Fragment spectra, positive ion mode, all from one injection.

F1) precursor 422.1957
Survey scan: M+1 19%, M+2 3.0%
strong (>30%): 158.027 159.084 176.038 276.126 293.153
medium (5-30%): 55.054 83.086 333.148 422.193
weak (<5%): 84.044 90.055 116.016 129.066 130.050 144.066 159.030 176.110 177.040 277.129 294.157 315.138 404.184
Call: Likely formula C17H31N3O7S ([M+H]+, ion C17H32N3O7S+). It comes off at 2.8 min. Energy setting: 30.
Fragment ions: 55.054 C4H7+; 83.086 C6H11+; 158.027 C6H8NO2S+; 159.084 C8H15OS+; 176.038 C6H10NO3S+; 276.126 C12H22NO4S+ (C5H10N2O3 lost); 293.153 C12H25N2O4S+ (C5H7NO3 lost); 333.148 C14H25N2O5S+ (C3H7NO2 lost); 422.193 C17H32N3O7S+ (precursor)

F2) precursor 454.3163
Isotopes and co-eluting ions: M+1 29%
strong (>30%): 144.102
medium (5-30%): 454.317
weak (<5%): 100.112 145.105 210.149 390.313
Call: Low-mass fragments fit 144.102 C7H14NO2+. Tentative formulas, best first: C25H44NO6+ (score 0.74, explains 88%). It comes off at 3.2 min. Energy setting: 30.

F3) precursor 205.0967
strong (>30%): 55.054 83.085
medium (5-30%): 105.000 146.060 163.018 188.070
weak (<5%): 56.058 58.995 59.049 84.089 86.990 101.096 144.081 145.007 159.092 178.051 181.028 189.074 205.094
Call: Composition C11H13N2O2+; not identified further. The spectrum may be mixed. It comes off at 2.3 min. Energy setting: 30.

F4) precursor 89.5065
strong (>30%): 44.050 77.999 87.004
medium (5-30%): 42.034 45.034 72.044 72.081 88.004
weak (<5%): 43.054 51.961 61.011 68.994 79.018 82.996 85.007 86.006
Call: Unassigned. It comes off at 3.2 min. Energy setting: 30.

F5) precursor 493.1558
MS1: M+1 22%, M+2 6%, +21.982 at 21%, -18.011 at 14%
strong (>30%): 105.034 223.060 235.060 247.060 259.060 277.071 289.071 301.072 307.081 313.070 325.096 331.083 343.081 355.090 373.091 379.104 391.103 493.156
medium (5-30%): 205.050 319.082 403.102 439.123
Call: Tentative formulas, best first: C21H25N4O10+ (score 0.27, explains 94%). It comes off at 2.5 min. Energy setting: 30.

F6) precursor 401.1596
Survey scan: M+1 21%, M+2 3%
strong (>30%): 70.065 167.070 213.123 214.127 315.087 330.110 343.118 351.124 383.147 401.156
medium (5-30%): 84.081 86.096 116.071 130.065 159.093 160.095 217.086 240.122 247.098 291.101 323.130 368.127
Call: Low-mass fragments fit 167.070 C9H11O3+, 130.065 C9H8N+, 116.071 C5H10NO2+, 86.096 C5H12N+, 84.081 C5H10N+, 70.065 C4H8N+. Possible markers: 130.065 (indole methylene), 86.096 (leucine or isoleucine immonium), 84.081 (lysine or pipecolate immonium). It comes off at 2.8 min. Energy setting: 30.

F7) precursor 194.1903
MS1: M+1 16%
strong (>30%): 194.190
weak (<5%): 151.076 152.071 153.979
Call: Tentative composition C13H24N+. It comes off at 2.4 min. Energy setting: 30.

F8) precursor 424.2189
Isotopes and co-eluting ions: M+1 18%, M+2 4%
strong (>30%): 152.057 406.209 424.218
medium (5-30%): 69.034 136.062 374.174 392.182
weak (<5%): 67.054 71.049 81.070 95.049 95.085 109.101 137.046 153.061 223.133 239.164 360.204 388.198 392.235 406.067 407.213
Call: Tentative composition C19H30N5O6+. It comes off at 3.2 min. Energy setting: 30.
Fragment ions: 67.054 C5H7+; 69.034 C4H5O+; 109.101 C8H13+; 136.062 C5H6N5+; 152.057 C5H6N5O+; 223.133 C13H19O3+; 239.164 C14H23O3+ (C5H7N5O3 lost); 360.204 C18H26N5O3+ (CH2O2 + H2O lost); 388.198 C19H26N5O4+ (2 H2O lost); 406.209 C19H28N5O5+ (H2O lost); 424.218 C19H30N5O6+ (precursor)

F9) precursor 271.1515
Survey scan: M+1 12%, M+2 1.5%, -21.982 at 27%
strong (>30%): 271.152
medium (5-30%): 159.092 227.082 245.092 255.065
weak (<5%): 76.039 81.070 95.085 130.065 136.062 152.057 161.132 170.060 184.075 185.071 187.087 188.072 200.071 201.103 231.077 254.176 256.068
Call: Low-mass fragments fit 161.132 C12H17+, 159.092 C10H11N2+, 136.062 C5H6N5+, 130.065 C9H8N+, 95.085 C7H11+, 81.070 C6H9+, 76.039 C2H6NO2+. Possible markers: 159.092 (tryptophan immonium), 136.062 (protonated adenine). It comes off at 3.0 min. Energy setting: 30.

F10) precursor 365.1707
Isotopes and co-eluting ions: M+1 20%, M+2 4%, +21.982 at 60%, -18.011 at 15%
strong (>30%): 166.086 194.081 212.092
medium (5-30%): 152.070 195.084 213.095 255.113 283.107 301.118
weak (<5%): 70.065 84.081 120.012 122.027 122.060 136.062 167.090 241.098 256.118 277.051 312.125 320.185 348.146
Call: Tentative composition C18H25N2O6+. It comes off at 2.9 min. Energy setting: 30.
Fragment ions: 152.070 C8H10NO2+; 166.086 C9H12NO2+ (C9H13NO4 lost); 194.081 C10H12NO3+ (C8H13NO3 lost); 212.092 C10H14NO4+ (C8H11NO2 lost); 255.113 C15H15N2O2+ (C3H10O4 lost); 283.107 C16H15N2O3+ (C2H10O3 lost); 301.118 C16H17N2O4+ (C2H8O2 lost)

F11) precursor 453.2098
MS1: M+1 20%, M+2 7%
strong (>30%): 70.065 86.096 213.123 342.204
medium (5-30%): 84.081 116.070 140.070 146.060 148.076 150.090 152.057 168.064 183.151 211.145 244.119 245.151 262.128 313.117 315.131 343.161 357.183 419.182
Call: Low-mass fragments fit 140.070 C7H10NO2+, 86.096 C5H12N+, 84.081 C5H10N+, 70.065 C4H8N+. Possible markers: 86.096 (leucine or isoleucine immonium), 70.065 (proline immonium). It comes off at 2.6 min. Energy setting: 30.

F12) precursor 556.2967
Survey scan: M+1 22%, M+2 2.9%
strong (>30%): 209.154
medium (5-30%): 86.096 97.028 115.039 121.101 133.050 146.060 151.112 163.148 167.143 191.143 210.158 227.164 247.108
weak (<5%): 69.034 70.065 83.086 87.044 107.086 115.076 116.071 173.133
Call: Likely formula C24H42O13 ([M+NH4]+, ion C24H46NO13+). It comes off at 2.5 min. Energy setting: 30.
Fragment ions: 69.034 C4H5O+; 83.086 C6H11+; 87.044 C4H7O2+; 97.028 C5H5O2+; 115.039 C5H7O3+; 121.101 C9H13+; 133.050 C5H9O4+; 151.112 C10H15O+; 163.148 C12H19+; 167.143 C11H19O+; 173.133 C13H17+; 191.143 C13H19O+; 209.154 C13H21O2+; 227.164 C13H23O3+

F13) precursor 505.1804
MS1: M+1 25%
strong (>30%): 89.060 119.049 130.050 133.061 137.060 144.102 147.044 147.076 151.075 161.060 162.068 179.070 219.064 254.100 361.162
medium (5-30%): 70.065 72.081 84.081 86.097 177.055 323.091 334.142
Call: Low-mass fragments fit 151.075 C9H11O2+, 147.076 C5H11N2O3+, 144.102 C7H14NO2+, 137.060 C8H9O2+, 130.050 C5H8NO3+, 89.060 C4H9O2+, 86.097 C5H12N+, 84.081 C5H10N+, 72.081 C4H10N+, 70.065 C4H8N+. Possible markers: 89.060 (polyethylene glycol unit), 86.097 (leucine or isoleucine immonium), 84.081 (lysine or pipecolate immonium). It comes off at 2.7 min. Energy setting: 30.

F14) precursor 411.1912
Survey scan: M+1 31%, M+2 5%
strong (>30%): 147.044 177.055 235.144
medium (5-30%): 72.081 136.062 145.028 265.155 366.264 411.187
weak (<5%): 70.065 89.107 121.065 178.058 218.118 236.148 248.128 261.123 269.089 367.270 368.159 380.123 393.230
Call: [M+H]+ of C23H26N2O5; best candidate, uncertain: COc1cc(C=CC(=O)NCCCCNC(=O)C=Cc2ccc(O)cc2)ccc1O. It comes off at 3.3 min. Energy setting: 30.
Fragment ions: 72.081 C4H10N+; 145.028 C9H5O2+; 147.044 C9H7O2+; 177.055 C10H9O3+; 218.118 C13H16NO2+ (C10H11NO3 lost); 235.144 C13H19N2O2+ (C10H8O3 lost); 265.155 C14H21N2O3+ (C9H6O2 lost); 411.187 C23H27N2O5+ (precursor)
Possible structures for C23H26N2O5 [M+H]+ (probability): COc1cc(C=CC(=O)NCCCCNC(=O)C=Cc2ccc(O)cc2)ccc1O (0.70); Coumaroyl feruloylputrescine, COc1cc(C=CC(=O)N(CCCCN)C(=O)C=Cc2ccc(O)cc2)ccc1O (0.04); none of these (0.26)

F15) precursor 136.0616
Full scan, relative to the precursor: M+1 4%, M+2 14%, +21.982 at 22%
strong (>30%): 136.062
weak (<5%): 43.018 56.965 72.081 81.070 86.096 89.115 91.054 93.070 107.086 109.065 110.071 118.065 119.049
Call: Tentative composition C5H6N5+. It comes off at 2.2 min. Energy setting: 30.

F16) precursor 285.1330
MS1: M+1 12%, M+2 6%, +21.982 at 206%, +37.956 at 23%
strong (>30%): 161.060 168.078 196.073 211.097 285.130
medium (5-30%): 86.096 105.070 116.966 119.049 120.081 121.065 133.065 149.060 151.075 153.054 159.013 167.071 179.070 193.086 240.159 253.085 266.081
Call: Low-mass fragments fit 167.071 C9H11O3+, 153.054 C8H9O3+, 151.075 C9H11O2+, 121.065 C8H9O+, 120.081 C8H10N+, 105.070 C8H9+, 86.096 C5H12N+. Possible markers: 86.096 (leucine or isoleucine immonium). It comes off at 2.8 min. Energy setting: 30.

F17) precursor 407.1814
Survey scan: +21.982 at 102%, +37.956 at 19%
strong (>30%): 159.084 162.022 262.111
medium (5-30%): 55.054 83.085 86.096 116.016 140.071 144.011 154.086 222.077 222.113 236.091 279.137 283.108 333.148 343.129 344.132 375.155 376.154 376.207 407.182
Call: Precursor loses CH4O to 375.155. Low-mass fragments fit 154.086 C8H12NO2+, 140.071 C7H10NO2+, 86.096 C5H12N+, 83.085 C6H11+, 55.054 C4H7+. It comes off at 2.7 min. Energy setting: 30.

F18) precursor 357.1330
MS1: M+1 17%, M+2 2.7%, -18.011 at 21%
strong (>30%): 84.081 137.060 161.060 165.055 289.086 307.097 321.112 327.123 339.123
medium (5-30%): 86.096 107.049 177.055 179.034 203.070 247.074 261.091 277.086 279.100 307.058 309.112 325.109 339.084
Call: Precursor loses H2O to 339.123, CH2O to 327.123, 2 H2O to 321.112. Low-mass fragments fit 137.060 C8H9O2+, 107.049 C7H7O+, 86.096 C5H12N+, 84.081 C5H10N+. Possible markers: 86.096 (leucine or isoleucine immonium), 84.081 (lysine or pipecolate immonium). It comes off at 3.3 min. Energy setting: 30.

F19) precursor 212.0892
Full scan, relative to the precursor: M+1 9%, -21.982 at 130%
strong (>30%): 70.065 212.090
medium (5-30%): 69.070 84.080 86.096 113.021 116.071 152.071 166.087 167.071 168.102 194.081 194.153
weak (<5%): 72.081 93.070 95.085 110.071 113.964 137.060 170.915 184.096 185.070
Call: [M+Na]+ of C8H15NO4; a weak lead is N-Lactoyl-valine (N-Lac-Val), CC(O)C(=O)NC(C(=O)O)C(C)C or something close to it. It comes off at 2.3 min. Energy setting: 30.
Fragment ions: 69.070 C5H9+ (C3H6NNaO4 lost); 70.065 C4H8N+ (C4H7NaO4 lost); 84.080 C5H10N+ (C3H5NaO4 lost); 86.096 C5H12N+ (C3H3NaO4 lost); 113.021 C3H6NaO3+ (C5H9NO lost); 116.071 C5H10NO2+ (C3H5NaO2 lost); 137.060 C8H9O2+ (H6NNaO2 lost); 152.071 C8H10NO2+ (H5NaO2 lost); 212.090 C8H15NNaO4+ (precursor)
Possible structures for C8H15NO4 [M+Na]+ (probability): N-Lactoyl-valine (N-Lac-Val), CC(O)C(=O)NC(C(=O)O)C(C)C (0.47); CCCC(NC(=O)C(C)O)C(=O)O (in silico) (0.03); none of these (0.50)

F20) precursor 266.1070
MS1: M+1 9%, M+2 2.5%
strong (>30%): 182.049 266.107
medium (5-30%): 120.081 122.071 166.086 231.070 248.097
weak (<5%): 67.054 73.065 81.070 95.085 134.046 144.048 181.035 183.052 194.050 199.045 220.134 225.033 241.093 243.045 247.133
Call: Likely CSc1nc(NCC=C(C)CO)c2[nH]cnc2n1 (C11H15N5OS, [M+H]+). It comes off at 3.2 min. Energy setting: 30.
Fragment ions: 120.081 C8H10N+ (C3H6N4OS lost); 122.071 C6H8N3+ (C5H8N2OS lost); 182.049 C6H8N5S+ from *Nc1nc(SC)nc2nc[nH]c12; 231.070 C11H11N4S+ (H2O + NH3 lost); 248.097 C11H14N5S+ (H2O lost); 266.107 C11H16N5OS+ (precursor)
Possible structures for C11H15N5OS [M+H]+ (probability): CSc1nc(NCC=C(C)CO)c2[nH]cnc2n1 (0.77); none of these (0.23)

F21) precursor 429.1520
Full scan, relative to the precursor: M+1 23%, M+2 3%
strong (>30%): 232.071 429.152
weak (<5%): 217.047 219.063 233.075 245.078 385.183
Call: [M+Na]+ of C21H26O8; best candidate, uncertain: COc1cc(C(O)C(CO)Oc2c(OC)cc(C=CCO)cc2OC)ccc1O. It comes off at 3.0 min. Energy setting: 30.
Fragment ions: 232.071 C11H13NaO4+•; 429.152 C21H26NaO8+ (precursor)
Possible structures for C21H26O8 [M+Na]+ (probability): COc1cc(C(O)C(CO)Oc2c(OC)cc(C=CCO)cc2OC)ccc1O (0.60); COc1ccc(C(O)C(CO)Oc2c(OC)cc(C=CCO)cc2OC)cc1O (0.04); none of these (0.36)

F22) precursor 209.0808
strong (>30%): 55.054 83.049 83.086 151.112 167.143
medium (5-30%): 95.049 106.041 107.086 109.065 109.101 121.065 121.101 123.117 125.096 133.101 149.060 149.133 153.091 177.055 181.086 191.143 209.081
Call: Composition C11H13O4+; not identified further. The spectrum may be mixed. It comes off at 3.0 min. Energy setting: 30.
Fragment ions: 55.054 C4H7+ (C7H6O4 lost); 83.049 C5H7O+ (C6H6O3 lost); 95.049 C6H7O+ (C5H6O3 lost); 107.086 C8H11+ (C3H2O4 lost); 109.065 C7H9O+ (C4H4O3 lost); 109.101 C8H13+ (C3O4 lost); 121.065 C8H9O+ (C3H4O3 lost); 121.101 C9H13+ (C2O4 lost); 125.096 C8H13O+ (C3O3 lost); 149.060 C9H9O2+ (C2H4O2 lost); 153.091 C9H13O2+ (C2O2 lost); 177.055 C10H9O3+ (CH4O lost); 181.086 C10H13O3+ (CO lost); 209.081 C11H13O4+ (precursor)

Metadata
Organism: Medicago sativa (alfalfa silage)
Mass spectrometer: Thermo Orbitrap Exploris 120
This injection: material: alfalfa silage; method: positive mode; treatment: Lactiplantibacillus plantarum BX62 inoculation; sample source: BX62 Silage; chromatography: Reversed phase; Phenomenex Kinetex HILIC (50 x 2.1 mm, 2.6 μm); factor: BX62 inoculation
Study: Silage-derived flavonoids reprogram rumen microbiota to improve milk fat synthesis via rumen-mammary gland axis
